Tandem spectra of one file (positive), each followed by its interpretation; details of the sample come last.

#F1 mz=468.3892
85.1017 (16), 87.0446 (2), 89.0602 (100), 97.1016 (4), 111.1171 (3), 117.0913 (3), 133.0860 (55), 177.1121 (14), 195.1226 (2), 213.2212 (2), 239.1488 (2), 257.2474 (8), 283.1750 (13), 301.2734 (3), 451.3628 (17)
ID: Likely formula C24H50O7 ([M+NH4]+, ion C24H54NO7+). Class: Organooxygen compounds. Estimated probability 0.82. Retention 651 s.
Peak assignments: 451.3628: C24H51O7+ (loss of NH3); 283.1750: C12H27O7+; 257.2474: C16H33O2+; 85.1017: C6H13+
Candidates for C24H50O7 [M+NH4]+, with the chance of each: Hexaethylene glycol monododecyl ether, CCCCCCCCCCCCOCCOCCOCCOCCOCCOCCO: 0.38; CCCCCCCCCCC(C)OCCOCCOCCOCCOCCOCCO (in silico): 0.05; other: 0.57

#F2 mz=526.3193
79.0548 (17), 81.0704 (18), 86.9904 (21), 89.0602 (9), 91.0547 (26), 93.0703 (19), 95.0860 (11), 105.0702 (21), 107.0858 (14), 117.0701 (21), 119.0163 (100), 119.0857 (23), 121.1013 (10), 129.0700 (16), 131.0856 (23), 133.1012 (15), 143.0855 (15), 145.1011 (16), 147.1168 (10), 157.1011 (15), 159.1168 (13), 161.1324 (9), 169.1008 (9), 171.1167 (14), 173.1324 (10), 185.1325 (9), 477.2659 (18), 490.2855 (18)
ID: Ion formula probably C28H48NO6S+. Estimated probability 0.87. Retention 652 s.
Peak assignments: 185.1325: C14H17+; 173.1324: C13H17+; 171.1167: C13H15+; 169.1008: C13H13+; 161.1324: C12H17+; 159.1168: C12H15+; 157.1011: C12H13+; 147.1168: C11H15+; 145.1011: C11H13+; 143.0855: C11H11+; 133.1012: C10H13+; 131.0856: C10H11+; 129.0700: C10H9+; 121.1013: C9H13+; 119.0857: C9H11+; 119.0163: C4H7O2S+; 117.0701: C9H9+; 107.0858: C8H11+; 105.0702: C8H9+; 95.0860: C7H11+; 93.0703: C7H9+; 91.0547: C7H7+; 86.9904: C3H3OS+; 81.0704: C6H9+; 79.0548: C6H7+

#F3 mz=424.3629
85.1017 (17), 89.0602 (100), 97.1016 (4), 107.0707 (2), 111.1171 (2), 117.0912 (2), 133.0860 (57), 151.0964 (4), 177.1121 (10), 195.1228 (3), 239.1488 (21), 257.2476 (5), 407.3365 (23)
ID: Likely Laureth-5, CCCCCCCCCCCCOCCOCCOCCOCCOCCO or a close isomer (C22H46O6, [M+NH4]+). Class: Organooxygen compounds. Estimated probability 0.82. Retention 653 s.
Peak assignments: 407.3365: C22H47O6+ (loss of NH3); 239.1488: C10H23O6+; 151.0964: C6H15O4+; 85.1017: C6H13+
Candidates for C22H46O6 [M+NH4]+, with the chance of each: Laureth-5, CCCCCCCCCCCCOCCOCCOCCOCCOCCO: 0.82; other: 0.18

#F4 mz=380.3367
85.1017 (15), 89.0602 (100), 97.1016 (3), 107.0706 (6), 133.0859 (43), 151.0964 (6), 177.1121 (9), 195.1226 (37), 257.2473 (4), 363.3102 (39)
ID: Likely 3,6,9,12-Tetraoxatetracosan-1-ol, CCCCCCCCCCCCOCCOCCOCCOCCO or a close isomer (C20H42O5, [M+NH4]+). Class: Organooxygen compounds. Estimated probability 0.83. Retention 653 s.
Peak assignments: 195.1226: C8H19O5+; 151.0964: C6H15O4+; 107.0706: C4H11O3+; 85.1017: C6H13+
Candidates for C20H42O5 [M+NH4]+, with the chance of each: 3,6,9,12-Tetraoxatetracosan-1-ol, CCCCCCCCCCCCOCCOCCOCCOCCO: 0.83; 2-[2-[2-[2-(3-methylundecoxy)ethoxy]ethoxy]ethoxy]ethanol, CCCCCCCCC(C)CCOCCOCCOCCOCCO: 0.06; other: 0.11

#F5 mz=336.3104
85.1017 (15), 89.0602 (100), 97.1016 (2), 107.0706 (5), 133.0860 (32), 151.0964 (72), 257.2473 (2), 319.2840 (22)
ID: Likely Triethylene Glycol Monododecyl Ether, CCCCCCCCCCCCOCCOCCOCCO or a close isomer (C18H38O4, [M+NH4]+). Class: Organooxygen compounds. Estimated probability 0.72. Retention 653 s.
Peak assignments: 151.0964: C6H15O4+; 107.0706: C4H11O3+; 85.1017: C6H13+
Candidates for C18H38O4 [M+NH4]+, with the chance of each: Triethylene Glycol Monododecyl Ether, CCCCCCCCCCCCOCCOCCOCCO: 0.72; 2-[2-[2-(10-methylundecoxy)ethoxy]ethoxy]ethanol, CC(C)CCCCCCCCCOCCOCCOCCO: 0.06; 2-[2-[2-(3-methylundecoxy)ethoxy]ethoxy]ethanol, CCCCCCCCC(C)CCOCCOCCOCCO: 0.05; 2-[2-[2-(9-methylundecoxy)ethoxy]ethoxy]ethanol, CCC(C)CCCCCCCCOCCOCCOCCO: 0.04; 2-[2-[2-(5-methylundecoxy)ethoxy]ethoxy]ethanol, CCCCCCC(C)CCCCOCCOCCOCCO: 0.03; other: 0.10

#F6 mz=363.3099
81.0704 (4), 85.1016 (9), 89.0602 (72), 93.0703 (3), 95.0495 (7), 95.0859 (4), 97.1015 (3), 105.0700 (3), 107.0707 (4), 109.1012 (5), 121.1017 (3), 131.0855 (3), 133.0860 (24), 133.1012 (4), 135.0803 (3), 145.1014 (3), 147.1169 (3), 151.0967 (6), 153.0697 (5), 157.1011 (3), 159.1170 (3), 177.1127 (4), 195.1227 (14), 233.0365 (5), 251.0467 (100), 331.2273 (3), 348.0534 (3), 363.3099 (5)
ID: Composition C20H43O5+; not identified further. Class: Organooxygen compounds. Estimated probability 0.99. Retention 654 s.
Peak assignments: 363.3099: C20H43O5+ (precursor); 195.1227: C8H19O5+; 151.0967: C6H15O4+; 109.1012: C8H13+; 107.0707: C4H11O3+; 95.0859: C7H11+; 95.0495: C6H7O+; 85.1016: C6H13+

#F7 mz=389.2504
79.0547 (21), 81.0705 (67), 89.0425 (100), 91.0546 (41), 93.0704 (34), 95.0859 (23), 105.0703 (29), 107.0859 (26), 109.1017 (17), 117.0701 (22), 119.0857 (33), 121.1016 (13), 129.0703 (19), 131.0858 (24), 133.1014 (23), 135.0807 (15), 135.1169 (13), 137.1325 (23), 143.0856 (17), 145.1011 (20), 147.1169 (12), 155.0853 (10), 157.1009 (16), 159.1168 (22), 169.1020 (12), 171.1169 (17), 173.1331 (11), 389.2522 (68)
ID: Candidate ion formulas, none certain: C24H37O2S+ (score 0.10, explains 96%). By mass alone: 173.1331 C13H17+, 171.1169 C13H15+, 169.1020 C13H13+, 159.1168 C12H15+, 147.1169 C11H15+, 145.1011 C11H13+, 143.0856 C11H11+, 137.1325 C10H17+, 135.1169 C10H15+, 135.0807 C9H11O+, 133.1014 C10H13+, 131.0858 C10H11+, 129.0703 C10H9+, 121.1016 C9H13+, 119.0857 C9H11+, 117.0701 C9H9+, 109.1017 C8H13+, 107.0859 C8H11+, 105.0703 C8H9+, 95.0859 C7H11+, 93.0704 C7H9+, 91.0546 C7H7+, 81.0705 C6H9+, 79.0547 C6H7+. Commonly read as 91.0546 (benzyl or tropylium), though other structures fit. Retention 656 s.

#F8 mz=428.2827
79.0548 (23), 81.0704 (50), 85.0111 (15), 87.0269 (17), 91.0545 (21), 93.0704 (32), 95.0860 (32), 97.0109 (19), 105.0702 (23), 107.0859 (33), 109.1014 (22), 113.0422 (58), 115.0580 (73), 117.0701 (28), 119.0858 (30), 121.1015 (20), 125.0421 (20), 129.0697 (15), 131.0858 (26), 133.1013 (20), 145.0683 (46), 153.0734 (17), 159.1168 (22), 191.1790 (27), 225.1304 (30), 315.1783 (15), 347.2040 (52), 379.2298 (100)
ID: Likely formula C23H38O4S ([M+NH4]+, ion C23H42NO4S+). Estimated probability 0.96. Retention 656 s.
Peak assignments: 347.2040: C21H31O2S+ (loss of C2H11NO2); 315.1783: C20H27OS+; 191.1790: C14H23+; 159.1168: C12H15+; 153.0734: C9H13S+; 145.0683: C7H13OS+; 133.1013: C10H13+; 131.0858: C10H11+; 129.0697: C10H9+; 125.0421: C7H9S+; 121.1015: C9H13+; 119.0858: C9H11+; 117.0701: C9H9+; 115.0580: C6H11S+; 113.0422: C6H9S+; 109.1014: C8H13+; 107.0859: C8H11+; 105.0702: C8H9+; 97.0109: C5H5S+; 95.0860: C7H11+; 93.0704: C7H9+; 91.0545: C7H7+; 87.0269: C4H7S+; 85.0111: C4H5S+; 81.0704: C6H9+; 79.0548: C6H7+

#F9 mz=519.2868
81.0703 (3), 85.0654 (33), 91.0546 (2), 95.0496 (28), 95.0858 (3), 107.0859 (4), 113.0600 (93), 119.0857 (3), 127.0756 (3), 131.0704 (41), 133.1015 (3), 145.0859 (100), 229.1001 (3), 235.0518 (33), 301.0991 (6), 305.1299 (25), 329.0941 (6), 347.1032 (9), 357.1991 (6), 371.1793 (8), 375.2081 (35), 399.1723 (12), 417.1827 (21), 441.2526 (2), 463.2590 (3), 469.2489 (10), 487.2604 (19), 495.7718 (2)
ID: By mass alone: 145.0859 C7H13O3+, 131.0704 C6H11O3+, 113.0600 C6H9O2+, 95.0496 C6H7O+, 85.0654 C5H9O+. Retention 659 s.

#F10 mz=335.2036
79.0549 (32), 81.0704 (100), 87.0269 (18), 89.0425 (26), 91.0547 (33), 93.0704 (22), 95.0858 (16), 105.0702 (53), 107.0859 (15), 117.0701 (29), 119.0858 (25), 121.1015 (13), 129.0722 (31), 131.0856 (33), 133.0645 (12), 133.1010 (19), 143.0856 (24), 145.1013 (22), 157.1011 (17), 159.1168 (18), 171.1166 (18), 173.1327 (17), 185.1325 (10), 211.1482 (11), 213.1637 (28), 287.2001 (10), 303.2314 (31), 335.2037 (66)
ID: Candidate ion formulas, none certain: C20H31O2S+ (score 0.30, explains 85%). Neutral losses: CH4S to 287.2001. By mass alone: 173.1327 C13H17+, 159.1168 C12H15+, 157.1011 C12H13+, 145.1013 C11H13+, 143.0856 C11H11+, 133.1010 C10H13+, 131.0856 C10H11+, 121.1015 C9H13+, 119.0858 C9H11+, 117.0701 C9H9+, 107.0859 C8H11+, 105.0702 C8H9+, 95.0858 C7H11+, 93.0704 C7H9+, 91.0547 C7H7+, 81.0704 C6H9+, 79.0549 C6H7+. Commonly read as 91.0547 (benzyl or tropylium), though other structures fit. Retention 659 s.

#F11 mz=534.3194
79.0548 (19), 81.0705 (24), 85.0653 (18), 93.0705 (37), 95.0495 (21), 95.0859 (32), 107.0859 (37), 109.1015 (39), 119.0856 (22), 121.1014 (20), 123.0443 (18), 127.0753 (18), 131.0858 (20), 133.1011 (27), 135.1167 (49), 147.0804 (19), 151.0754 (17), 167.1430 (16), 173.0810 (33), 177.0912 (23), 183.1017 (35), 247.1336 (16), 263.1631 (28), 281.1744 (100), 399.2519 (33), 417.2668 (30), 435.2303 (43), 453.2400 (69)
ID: By mass alone: 147.0804 C10H11O+, 135.1167 C10H15+, 133.1011 C10H13+, 131.0858 C10H11+, 127.0753 C7H11O2+, 123.0443 C7H7O2+, 121.1014 C9H13+, 119.0856 C9H11+, 109.1015 C8H13+, 107.0859 C8H11+, 95.0859 C7H11+, 95.0495 C6H7O+, 93.0705 C7H9+, 85.0653 C5H9O+, 81.0705 C6H9+, 79.0548 C6H7+. Retention 660 s.

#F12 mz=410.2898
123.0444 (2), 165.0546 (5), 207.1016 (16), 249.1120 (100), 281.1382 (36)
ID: Candidate ion formulas, none certain: C23H40NO5+ (score 0.63, explains 65%). Assuming C23H40NO5+: main product ions: 281.1382 C15H21O5+, 207.1016 C12H15O3+, 165.0546 C9H9O3+. Retention 661 s.

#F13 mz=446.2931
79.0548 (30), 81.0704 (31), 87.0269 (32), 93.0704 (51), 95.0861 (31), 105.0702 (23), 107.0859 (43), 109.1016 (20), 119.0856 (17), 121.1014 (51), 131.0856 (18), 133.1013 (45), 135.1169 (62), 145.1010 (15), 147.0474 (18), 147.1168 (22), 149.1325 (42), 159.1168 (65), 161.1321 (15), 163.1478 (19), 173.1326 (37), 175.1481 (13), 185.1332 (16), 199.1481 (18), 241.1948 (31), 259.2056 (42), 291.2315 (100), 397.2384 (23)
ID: Candidate ion formulas, none certain: C26H41ClN3O+ (score 0.12, explains 83%). By mass alone: 173.1326 C13H17+, 159.1168 C12H15+, 149.1325 C11H17+, 147.1168 C11H15+, 145.1010 C11H13+, 135.1169 C10H15+, 133.1013 C10H13+, 131.0856 C10H11+, 121.1014 C9H13+, 119.0856 C9H11+, 109.1016 C8H13+, 107.0859 C8H11+, 105.0702 C8H9+, 95.0861 C7H11+, 93.0704 C7H9+, 81.0704 C6H9+, 79.0548 C6H7+. Retention 662 s.

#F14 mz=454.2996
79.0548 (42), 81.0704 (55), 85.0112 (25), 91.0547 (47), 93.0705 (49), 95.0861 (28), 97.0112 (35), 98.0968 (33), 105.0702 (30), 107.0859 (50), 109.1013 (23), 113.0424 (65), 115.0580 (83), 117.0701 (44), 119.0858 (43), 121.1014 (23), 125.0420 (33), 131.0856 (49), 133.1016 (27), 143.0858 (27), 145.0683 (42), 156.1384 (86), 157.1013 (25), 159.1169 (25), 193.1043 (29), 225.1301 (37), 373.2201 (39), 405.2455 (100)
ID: Ion formula probably C25H44NO4S+. Estimated probability 0.80. Retention 663 s.
Peak assignments: 373.2201: C23H33O2S+ (loss of C2H11NO2); 193.1043: C12H17S+; 159.1169: C12H15+; 157.1013: C12H13+; 156.1384: C9H18NO+; 145.0683: C7H13OS+; 143.0858: C11H11+; 133.1016: C10H13+; 131.0856: C10H11+; 125.0420: C7H9S+; 121.1014: C9H13+; 119.0858: C9H11+; 117.0701: C9H9+; 115.0580: C6H11S+; 113.0424: C6H9S+; 109.1013: C8H13+; 107.0859: C8H11+; 105.0702: C8H9+; 97.0112: C5H5S+; 95.0861: C7H11+; 93.0705: C7H9+; 91.0547: C7H7+; 85.0112: C4H5S+; 81.0704: C6H9+; 79.0548: C6H7+

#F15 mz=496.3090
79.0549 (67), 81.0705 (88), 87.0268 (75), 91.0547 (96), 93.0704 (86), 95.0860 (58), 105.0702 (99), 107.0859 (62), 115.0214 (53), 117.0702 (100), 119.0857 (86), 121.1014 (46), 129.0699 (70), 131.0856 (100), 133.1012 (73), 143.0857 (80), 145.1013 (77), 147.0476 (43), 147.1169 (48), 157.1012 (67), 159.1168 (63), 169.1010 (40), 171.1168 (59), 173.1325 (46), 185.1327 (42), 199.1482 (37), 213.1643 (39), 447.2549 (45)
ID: Ion formula probably C27H46NO5S+. Estimated probability 0.52. Retention 664 s.
Peak assignments: 213.1643: C16H21+; 199.1482: C15H19+; 185.1327: C14H17+; 173.1325: C13H17+; 171.1168: C13H15+; 169.1010: C13H13+; 159.1168: C12H15+; 157.1012: C12H13+; 147.1169: C11H15+; 147.0476: C6H11O2S+; 145.1013: C11H13+; 143.0857: C11H11+; 133.1012: C10H13+; 131.0856: C10H11+; 129.0699: C10H9+; 121.1014: C9H13+; 119.0857: C9H11+; 117.0702: C9H9+; 115.0214: C5H7OS+; 107.0859: C8H11+; 105.0702: C8H9+; 95.0860: C7H11+; 93.0704: C7H9+; 91.0547: C7H7+; 87.0268: C4H7S+; 81.0705: C6H9+; 79.0549: C6H7+

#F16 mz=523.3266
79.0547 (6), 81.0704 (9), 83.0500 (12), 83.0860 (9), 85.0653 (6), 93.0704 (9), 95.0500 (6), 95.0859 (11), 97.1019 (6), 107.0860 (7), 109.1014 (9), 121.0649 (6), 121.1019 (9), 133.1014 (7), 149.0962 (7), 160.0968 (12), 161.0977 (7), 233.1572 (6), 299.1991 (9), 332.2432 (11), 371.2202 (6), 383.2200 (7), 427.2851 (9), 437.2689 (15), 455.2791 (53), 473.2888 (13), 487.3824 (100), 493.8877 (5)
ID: Ion formula probably C29H47O8+. This scan alone may not settle the call. Retention 664 s.

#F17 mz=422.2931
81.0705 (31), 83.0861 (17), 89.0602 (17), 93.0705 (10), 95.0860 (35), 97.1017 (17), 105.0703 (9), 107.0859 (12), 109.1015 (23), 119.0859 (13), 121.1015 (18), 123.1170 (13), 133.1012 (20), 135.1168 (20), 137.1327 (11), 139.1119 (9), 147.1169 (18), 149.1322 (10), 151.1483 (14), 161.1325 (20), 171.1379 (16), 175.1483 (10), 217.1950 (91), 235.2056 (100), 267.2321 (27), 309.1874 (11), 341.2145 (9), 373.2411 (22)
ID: Likely formula C21H40O5S ([M+NH4]+, ion C21H44NO5S+). Estimated probability 0.85. Retention 665 s.
Peak assignments: 373.2411: C20H37O4S+ (loss of CH7NO); 341.2145: C19H33O3S+ (loss of C2H11NO2); 267.2321: C17H31O2+; 217.1950: C16H25+; 175.1483: C13H19+; 171.1379: C10H19O2+; 161.1325: C12H17+; 151.1483: C11H19+; 149.1322: C11H17+; 147.1169: C11H15+; 139.1119: C9H15O+; 137.1327: C10H17+; 135.1168: C10H15+; 133.1012: C10H13+; 123.1170: C9H15+; 121.1015: C9H13+; 119.0859: C9H11+; 109.1015: C8H13+; 107.0859: C8H11+; 105.0703: C8H9+; 97.1017: C7H13+; 95.0860: C7H11+; 93.0705: C7H9+; 83.0861: C6H11+; 81.0705: C6H9+

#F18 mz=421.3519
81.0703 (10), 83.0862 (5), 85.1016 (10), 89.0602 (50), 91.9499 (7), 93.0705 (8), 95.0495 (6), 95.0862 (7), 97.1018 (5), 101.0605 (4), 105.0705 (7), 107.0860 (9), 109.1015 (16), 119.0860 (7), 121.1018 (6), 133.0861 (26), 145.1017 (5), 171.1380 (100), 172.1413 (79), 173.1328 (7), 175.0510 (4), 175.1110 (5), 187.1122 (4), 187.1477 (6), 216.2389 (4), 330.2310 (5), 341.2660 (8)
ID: Likely formula C23H48O6 ([M+H]+, ion C23H49O6+). Estimated probability 0.72. Retention 666 s.
Peak assignments: 187.1477: C14H19+; 173.1328: C13H17+; 171.1380: C10H19O2+; 145.1017: C11H13+; 121.1018: C9H13+; 119.0860: C9H11+; 109.1015: C8H13+; 107.0860: C8H11+; 105.0705: C8H9+; 101.0605: C5H9O2+; 97.1018: C7H13+; 95.0862: C7H11+; 95.0495: C6H7O+; 93.0705: C7H9+; 85.1016: C6H13+; 83.0862: C6H11+; 81.0703: C6H9+
Candidates for C23H48O6 [M+H]+, with the chance of each: 2-[2-[2-[2-(2-tridecoxyethoxy)ethoxy]ethoxy]ethoxy]ethanol, CCCCCCCCCCCCCOCCOCCOCCOCCOCCO: 0.26; other: 0.74

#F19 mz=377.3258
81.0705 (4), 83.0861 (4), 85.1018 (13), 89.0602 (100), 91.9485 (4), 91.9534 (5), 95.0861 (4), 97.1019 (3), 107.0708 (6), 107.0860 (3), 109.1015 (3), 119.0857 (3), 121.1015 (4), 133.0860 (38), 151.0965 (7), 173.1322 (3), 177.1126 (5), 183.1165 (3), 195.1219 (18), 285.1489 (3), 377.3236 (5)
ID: Tentatively 2-[2-[2-(2-tridecoxyethoxy)ethoxy]ethoxy]ethanol, CCCCCCCCCCCCCOCCOCCOCCOCCO or a related isomer (C21H44O5, [M+H]+). Class: Organooxygen compounds. Estimated probability 0.62. Retention 667 s.
Peak assignments: 377.3236: C21H45O5+ (precursor); 151.0965: C6H15O4+; 107.0708: C4H11O3+; 95.0861: C7H11+; 85.1018: C6H13+; 81.0705: C6H9+
Candidates for C21H44O5 [M+H]+, with the chance of each: 2-[2-[2-(2-tridecoxyethoxy)ethoxy]ethoxy]ethanol, CCCCCCCCCCCCCOCCOCCOCCOCCO: 0.62; other: 0.38

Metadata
Source given for the study: environmental samples
Mass spectrometer: Q Exactive
Study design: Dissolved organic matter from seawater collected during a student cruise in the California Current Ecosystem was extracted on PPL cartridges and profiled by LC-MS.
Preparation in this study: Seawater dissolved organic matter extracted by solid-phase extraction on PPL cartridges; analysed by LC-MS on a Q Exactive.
Extract: solid-phase extraction, PPL cartridge
Material: seawater dissolved organic matter
Setting: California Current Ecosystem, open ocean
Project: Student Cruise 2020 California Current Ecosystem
